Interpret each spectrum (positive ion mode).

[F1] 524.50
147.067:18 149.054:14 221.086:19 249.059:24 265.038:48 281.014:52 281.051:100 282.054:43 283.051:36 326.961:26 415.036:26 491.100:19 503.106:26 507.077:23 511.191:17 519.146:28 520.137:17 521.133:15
Reads as siloxane background ion. A better scan would help confirm this. (p = 0.93). Observed at 6.3 min.

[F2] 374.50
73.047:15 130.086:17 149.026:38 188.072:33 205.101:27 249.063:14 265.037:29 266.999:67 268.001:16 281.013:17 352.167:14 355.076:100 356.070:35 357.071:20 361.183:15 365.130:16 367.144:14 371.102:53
Reads as siloxane background ion. A better scan would help confirm this. (p = 0.93). Observed at 6.3 min.

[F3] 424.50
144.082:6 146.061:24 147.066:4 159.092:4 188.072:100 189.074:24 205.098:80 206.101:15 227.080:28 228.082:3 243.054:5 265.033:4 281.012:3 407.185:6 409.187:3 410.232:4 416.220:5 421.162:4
Reads as siloxane background ion. A better scan would help confirm this. (p = 0.93). Observed at 6.3 min.

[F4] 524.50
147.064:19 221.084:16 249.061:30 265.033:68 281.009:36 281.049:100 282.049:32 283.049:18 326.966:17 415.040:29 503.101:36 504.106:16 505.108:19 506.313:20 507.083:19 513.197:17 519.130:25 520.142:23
Reads as siloxane background ion. A better scan would help confirm this. (p = 0.93). Observed at 6.3 min.

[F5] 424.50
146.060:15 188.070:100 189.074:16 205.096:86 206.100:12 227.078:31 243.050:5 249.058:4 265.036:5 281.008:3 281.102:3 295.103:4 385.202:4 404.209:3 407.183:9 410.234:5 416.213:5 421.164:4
Reads as siloxane background ion. A better scan would help confirm this. (p = 0.93). Observed at 6.3 min.

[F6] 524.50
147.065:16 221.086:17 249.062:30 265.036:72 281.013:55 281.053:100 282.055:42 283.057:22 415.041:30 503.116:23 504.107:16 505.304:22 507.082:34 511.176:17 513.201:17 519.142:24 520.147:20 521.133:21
Reads as siloxane background ion. A better scan would help confirm this. (p = 0.93). Observed at 6.3 min.

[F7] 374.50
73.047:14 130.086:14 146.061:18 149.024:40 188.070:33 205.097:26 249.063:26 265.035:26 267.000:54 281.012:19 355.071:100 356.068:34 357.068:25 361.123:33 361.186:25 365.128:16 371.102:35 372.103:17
Reads as siloxane background ion. A better scan would help confirm this. (p = 0.93). Observed at 6.4 min.

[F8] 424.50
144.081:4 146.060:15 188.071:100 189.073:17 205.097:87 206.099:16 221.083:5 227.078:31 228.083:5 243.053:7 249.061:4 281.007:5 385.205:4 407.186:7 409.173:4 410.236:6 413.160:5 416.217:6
Reads as siloxane background ion. A better scan would help confirm this. (p = 0.93). Observed at 6.4 min.

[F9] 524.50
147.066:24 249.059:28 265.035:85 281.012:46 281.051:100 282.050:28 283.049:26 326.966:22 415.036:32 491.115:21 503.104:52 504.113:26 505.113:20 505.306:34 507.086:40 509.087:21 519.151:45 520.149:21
Reads as siloxane background ion. A better scan would help confirm this. (p = 0.93). Observed at 6.4 min.

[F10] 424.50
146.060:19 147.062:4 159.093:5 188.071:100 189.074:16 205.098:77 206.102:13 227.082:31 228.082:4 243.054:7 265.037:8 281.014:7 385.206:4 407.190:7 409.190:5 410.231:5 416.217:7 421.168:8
Reads as siloxane background ion. A better scan would help confirm this. (p = 0.93). Observed at 6.4 min.

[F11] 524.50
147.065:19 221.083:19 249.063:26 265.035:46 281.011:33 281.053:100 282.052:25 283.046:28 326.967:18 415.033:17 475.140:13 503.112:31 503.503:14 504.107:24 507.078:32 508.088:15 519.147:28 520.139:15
Reads as siloxane background ion. A better scan would help confirm this. (p = 0.93). Observed at 6.4 min.

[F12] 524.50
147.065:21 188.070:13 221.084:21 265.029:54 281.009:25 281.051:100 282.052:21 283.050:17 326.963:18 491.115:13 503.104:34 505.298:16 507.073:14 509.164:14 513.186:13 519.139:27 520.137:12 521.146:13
Reads as siloxane background ion. A better scan would help confirm this. (p = 0.93). Observed at 6.4 min.

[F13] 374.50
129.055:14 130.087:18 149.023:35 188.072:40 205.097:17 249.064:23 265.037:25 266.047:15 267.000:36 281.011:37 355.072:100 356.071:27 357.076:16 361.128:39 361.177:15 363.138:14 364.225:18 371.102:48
Reads as siloxane background ion. A better scan would help confirm this. (p = 0.93). Observed at 6.4 min.

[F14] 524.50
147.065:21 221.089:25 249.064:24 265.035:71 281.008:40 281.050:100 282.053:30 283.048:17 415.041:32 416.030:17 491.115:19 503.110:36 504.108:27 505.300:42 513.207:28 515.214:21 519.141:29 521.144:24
Reads as siloxane background ion. A better scan would help confirm this. (p = 0.93). Observed at 6.4 min.

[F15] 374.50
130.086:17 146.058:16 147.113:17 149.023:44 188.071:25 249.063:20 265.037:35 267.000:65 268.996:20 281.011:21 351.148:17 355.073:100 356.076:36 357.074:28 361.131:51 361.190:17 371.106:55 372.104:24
Reads as siloxane background ion. A better scan would help confirm this. (p = 0.93). Observed at 6.4 min.

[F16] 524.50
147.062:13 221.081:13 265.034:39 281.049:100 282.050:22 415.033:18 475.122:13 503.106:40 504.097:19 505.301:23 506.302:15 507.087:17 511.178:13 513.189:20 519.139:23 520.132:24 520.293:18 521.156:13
Reads as siloxane background ion. A better scan would help confirm this. (p = 0.93). Observed at 6.4 min.

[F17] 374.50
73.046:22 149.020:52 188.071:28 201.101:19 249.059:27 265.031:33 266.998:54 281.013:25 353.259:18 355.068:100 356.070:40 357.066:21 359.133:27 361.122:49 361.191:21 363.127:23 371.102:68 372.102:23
Reads as siloxane background ion. A better scan would help confirm this. (p = 0.93). Observed at 6.4 min.

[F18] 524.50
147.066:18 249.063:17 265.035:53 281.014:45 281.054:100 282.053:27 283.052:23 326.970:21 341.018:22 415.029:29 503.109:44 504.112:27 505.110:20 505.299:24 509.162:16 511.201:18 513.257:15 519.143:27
Reads as siloxane background ion. A better scan would help confirm this. (p = 0.93). Observed at 6.4 min.

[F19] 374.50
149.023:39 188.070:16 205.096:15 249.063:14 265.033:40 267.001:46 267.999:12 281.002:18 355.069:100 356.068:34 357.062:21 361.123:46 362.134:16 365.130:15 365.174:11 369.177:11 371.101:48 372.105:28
Reads as siloxane background ion. A better scan would help confirm this. (p = 0.93). Observed at 6.4 min.

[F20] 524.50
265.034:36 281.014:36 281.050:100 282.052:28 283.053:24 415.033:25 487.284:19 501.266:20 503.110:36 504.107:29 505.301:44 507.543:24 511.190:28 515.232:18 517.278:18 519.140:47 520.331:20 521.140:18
Reads as siloxane background ion. A better scan would help confirm this. (p = 0.93). Observed at 6.4 min.

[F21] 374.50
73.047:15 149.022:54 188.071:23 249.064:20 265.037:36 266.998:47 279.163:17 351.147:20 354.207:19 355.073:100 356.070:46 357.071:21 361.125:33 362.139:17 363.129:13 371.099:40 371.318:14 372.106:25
Reads as siloxane background ion. A better scan would help confirm this. (p = 0.93). Observed at 6.4 min.

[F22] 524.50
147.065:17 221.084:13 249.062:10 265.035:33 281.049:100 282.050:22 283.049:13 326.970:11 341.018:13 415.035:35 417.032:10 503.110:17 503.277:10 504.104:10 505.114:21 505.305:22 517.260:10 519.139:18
Reads as siloxane background ion. A better scan would help confirm this. (p = 0.93). Observed at 6.4 min.

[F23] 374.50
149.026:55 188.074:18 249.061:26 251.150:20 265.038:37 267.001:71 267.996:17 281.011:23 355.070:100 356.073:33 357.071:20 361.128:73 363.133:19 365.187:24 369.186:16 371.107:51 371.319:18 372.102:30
Reads as siloxane background ion. A better scan would help confirm this. (p = 0.93). Observed at 6.4 min.

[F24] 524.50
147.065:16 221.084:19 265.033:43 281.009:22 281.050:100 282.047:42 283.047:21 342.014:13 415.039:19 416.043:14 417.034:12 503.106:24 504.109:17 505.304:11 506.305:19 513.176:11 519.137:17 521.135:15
Reads as siloxane background ion. A better scan would help confirm this. (p = 0.93). Observed at 6.4 min.

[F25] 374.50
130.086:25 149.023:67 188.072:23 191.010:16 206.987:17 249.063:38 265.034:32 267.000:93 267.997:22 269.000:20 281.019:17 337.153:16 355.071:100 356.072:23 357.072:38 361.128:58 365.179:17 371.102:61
Reads as siloxane background ion. A better scan would help confirm this. (p = 0.93). Observed at 6.5 min.

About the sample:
Species: Homo sapiens
Instrument: TripleTOF 5600+
Method: SWATH positive mode
Material: serum
Clinical group: NASH with hepatocellular carcinoma
Project: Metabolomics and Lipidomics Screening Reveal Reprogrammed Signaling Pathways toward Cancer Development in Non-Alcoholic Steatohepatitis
